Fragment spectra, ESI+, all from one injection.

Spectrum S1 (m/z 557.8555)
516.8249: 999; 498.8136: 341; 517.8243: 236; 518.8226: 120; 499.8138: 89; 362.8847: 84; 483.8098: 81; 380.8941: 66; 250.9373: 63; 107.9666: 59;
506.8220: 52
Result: Reads as inorganic or metal-containing ion. Observed at 2.1 min.

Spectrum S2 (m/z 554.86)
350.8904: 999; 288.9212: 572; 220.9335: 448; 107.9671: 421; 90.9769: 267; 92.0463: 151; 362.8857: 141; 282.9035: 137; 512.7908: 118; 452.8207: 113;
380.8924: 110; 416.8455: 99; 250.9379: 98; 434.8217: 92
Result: Reads as inorganic or metal-containing ion. Observed at 2.1 min.

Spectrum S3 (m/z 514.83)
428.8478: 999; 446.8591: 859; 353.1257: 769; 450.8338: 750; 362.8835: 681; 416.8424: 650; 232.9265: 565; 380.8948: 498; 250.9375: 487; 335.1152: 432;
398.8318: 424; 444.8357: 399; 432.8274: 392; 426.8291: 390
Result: Reads as inorganic or metal-containing ion. Observed at 2.1 min.

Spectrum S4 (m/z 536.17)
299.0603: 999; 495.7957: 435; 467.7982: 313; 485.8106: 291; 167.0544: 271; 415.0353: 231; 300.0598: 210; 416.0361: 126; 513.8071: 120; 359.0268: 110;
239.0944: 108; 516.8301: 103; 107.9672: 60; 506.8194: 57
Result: Reads as siloxane background ion. Observed at 2.2 min.

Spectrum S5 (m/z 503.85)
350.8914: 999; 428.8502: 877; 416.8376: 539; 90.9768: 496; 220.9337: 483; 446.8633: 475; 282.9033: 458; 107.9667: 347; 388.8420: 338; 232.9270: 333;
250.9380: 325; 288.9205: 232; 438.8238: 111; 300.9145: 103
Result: Reads as inorganic or metal-containing ion. Observed at 2.2 min.

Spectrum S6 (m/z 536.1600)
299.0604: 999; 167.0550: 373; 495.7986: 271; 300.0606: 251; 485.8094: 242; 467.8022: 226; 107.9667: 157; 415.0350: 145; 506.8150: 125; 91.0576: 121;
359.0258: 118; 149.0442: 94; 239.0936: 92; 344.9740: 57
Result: Reads as siloxane background ion. Observed at 2.3 min.

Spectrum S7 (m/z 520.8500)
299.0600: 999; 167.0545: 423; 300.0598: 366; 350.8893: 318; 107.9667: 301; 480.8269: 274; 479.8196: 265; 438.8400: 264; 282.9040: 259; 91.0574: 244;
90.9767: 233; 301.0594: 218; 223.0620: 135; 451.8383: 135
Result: Reads as inorganic or metal-containing ion. Observed at 2.3 min.

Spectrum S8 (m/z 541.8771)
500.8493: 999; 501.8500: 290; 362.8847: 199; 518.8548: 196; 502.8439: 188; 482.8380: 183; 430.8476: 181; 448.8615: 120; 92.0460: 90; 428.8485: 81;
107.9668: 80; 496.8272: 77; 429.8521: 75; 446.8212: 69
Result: Reads as inorganic or metal-containing ion. Observed at 2.3 min.

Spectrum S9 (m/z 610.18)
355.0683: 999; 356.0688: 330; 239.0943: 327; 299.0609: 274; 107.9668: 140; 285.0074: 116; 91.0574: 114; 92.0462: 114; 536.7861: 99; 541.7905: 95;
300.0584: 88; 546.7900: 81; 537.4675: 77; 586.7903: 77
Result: Reads as siloxane background ion. Observed at 2.3 min.

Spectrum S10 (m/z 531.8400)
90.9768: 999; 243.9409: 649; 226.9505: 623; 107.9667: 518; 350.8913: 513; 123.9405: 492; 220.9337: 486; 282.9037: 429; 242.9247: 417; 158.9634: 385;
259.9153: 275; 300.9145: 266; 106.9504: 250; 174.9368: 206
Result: Reads as inorganic or metal-containing ion. Observed at 2.4 min.

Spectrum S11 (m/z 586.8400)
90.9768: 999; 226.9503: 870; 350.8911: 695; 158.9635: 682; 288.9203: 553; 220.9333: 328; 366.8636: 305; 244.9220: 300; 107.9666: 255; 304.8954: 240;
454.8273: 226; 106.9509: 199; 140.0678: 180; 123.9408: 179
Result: Reads as inorganic or metal-containing ion. Observed at 2.5 min.

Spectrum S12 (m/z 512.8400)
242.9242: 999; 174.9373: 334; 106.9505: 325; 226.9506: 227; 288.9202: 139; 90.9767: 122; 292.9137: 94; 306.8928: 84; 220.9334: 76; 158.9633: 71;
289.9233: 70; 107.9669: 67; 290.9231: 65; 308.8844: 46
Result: Reads as inorganic or metal-containing ion. Observed at 2.5 min.

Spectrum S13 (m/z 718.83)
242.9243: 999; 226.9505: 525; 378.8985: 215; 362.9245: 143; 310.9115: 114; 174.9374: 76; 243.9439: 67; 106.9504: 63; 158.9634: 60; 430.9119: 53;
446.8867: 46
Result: Likely salt cluster ion: C10H10O20Na10K+. Observed at 2.5 min.

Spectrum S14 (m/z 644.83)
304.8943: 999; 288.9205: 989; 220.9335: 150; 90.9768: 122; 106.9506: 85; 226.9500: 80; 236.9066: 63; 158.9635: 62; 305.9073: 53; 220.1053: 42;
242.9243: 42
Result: Reads as inorganic or metal-containing ion. Observed at 2.5 min.

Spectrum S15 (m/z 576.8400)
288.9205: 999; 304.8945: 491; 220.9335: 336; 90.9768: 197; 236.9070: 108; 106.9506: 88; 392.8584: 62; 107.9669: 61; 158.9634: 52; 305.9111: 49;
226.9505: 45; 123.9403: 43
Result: Reads as inorganic or metal-containing ion. Observed at 2.6 min.

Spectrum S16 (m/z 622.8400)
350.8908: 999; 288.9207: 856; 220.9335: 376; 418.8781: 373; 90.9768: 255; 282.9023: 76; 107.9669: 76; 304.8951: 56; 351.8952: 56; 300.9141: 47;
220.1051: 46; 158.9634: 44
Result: Reads as inorganic or metal-containing ion. Observed at 2.6 min.

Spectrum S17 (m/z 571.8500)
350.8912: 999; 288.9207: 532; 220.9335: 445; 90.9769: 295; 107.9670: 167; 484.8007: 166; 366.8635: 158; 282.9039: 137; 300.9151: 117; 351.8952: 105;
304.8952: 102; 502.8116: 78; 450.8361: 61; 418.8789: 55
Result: Reads as inorganic or metal-containing ion. Observed at 2.6 min.

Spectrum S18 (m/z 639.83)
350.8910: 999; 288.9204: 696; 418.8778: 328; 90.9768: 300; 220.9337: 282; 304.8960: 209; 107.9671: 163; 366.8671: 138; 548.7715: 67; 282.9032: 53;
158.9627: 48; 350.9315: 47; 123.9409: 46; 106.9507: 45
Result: Reads as inorganic or metal-containing ion. Observed at 2.6 min.

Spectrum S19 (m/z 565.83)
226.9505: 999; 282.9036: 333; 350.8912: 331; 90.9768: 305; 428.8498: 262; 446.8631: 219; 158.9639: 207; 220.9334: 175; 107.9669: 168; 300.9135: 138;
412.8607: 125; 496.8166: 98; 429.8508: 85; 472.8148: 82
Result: Reads as inorganic or metal-containing ion. Observed at 2.6 min.

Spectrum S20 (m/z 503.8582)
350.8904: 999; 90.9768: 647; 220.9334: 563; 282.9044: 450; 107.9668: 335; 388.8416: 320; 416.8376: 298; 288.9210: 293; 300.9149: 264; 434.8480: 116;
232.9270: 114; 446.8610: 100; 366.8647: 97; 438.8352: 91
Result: Reads as inorganic or metal-containing ion. Observed at 2.6 min.

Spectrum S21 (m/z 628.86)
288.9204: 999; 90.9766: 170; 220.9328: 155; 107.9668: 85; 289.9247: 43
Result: Reads as inorganic or metal-containing ion. Observed at 2.6 min.

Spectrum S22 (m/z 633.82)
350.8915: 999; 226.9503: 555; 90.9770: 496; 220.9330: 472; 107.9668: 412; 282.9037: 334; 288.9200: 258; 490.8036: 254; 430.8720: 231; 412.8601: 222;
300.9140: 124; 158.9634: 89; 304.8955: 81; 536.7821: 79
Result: Reads as inorganic or metal-containing ion. Observed at 2.6 min.

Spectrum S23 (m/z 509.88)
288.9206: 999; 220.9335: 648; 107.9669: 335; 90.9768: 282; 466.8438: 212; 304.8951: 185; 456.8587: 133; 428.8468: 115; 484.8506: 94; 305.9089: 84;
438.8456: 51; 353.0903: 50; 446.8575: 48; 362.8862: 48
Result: Reads as inorganic or metal-containing ion. Observed at 2.7 min.

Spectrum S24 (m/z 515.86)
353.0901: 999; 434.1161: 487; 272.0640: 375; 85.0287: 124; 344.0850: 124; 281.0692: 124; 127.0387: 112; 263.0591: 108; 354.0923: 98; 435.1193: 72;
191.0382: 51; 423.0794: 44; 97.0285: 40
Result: Reads as inorganic or metal-containing ion. A better scan would help confirm this. Observed at 2.7 min.

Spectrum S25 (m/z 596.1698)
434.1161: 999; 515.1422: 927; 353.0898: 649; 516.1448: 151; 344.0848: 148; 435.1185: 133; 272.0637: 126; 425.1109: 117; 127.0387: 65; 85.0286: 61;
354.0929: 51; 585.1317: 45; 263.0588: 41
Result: Fragments with one fitting formula: 85.0286 C4H5O2+. No confident formula. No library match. Observed at 2.7 min.

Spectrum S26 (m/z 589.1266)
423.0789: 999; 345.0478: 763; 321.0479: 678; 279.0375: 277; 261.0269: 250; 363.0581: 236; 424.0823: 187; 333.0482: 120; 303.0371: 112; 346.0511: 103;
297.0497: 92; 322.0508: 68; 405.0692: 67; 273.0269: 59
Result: No confident formula. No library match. Observed at 2.8 min.

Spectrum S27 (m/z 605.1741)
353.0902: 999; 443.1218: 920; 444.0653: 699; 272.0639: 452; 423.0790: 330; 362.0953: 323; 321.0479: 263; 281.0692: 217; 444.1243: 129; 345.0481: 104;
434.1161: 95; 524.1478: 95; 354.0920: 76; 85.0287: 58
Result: Fragments with one fitting formula: 85.0287 C4H5O2+. No confident formula. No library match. Observed at 2.8 min.

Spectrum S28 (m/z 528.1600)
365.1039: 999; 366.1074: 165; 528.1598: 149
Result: Ion formula C18H32NaO16+; adduct and structure open. What was isolated is the M+1 isotope of that ion. Observed at 2.8 min.

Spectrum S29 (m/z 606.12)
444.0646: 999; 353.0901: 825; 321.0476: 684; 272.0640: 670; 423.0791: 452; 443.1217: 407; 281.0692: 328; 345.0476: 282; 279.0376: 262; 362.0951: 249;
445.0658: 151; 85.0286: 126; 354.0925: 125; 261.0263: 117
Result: Fragments with one fitting formula: 85.0286 C4H5O2+. No confident formula. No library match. Observed at 2.8 min.

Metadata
Organism: Nostoc punctiforme
MS platform: Q Exactive
Preparation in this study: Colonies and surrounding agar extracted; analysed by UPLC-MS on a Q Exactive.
Genotype: wild type
Extract: colony and surrounding agar
Strain: ATCC 29133 (PCC 73102)
Data set: Nostoc punctiforme ATCC 29133
Repository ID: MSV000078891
